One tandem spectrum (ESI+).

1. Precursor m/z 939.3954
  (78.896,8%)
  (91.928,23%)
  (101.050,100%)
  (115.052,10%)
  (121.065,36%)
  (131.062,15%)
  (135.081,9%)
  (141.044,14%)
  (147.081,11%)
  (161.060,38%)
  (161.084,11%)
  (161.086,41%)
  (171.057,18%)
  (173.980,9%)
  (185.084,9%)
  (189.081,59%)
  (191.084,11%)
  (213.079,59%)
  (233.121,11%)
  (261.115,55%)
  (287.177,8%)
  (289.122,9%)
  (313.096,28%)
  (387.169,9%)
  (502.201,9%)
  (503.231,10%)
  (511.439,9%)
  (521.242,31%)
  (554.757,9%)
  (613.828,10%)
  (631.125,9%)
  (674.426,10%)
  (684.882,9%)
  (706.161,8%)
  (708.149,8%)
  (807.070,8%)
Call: By mass alone: 141.044 C9H5N2+, 135.081 C9H11O+, 121.065 C8H9O+. It comes off at 357 s.

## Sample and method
Organism or sample type: Methylobacter tundripaludum
MS platform: Q-Exactive
Preparation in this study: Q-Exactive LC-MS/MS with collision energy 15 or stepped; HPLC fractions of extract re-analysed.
Genotype: wild type
Treatment: 15N-labelled nitrogen source
Title: Methylobacter Natural Product Discovery
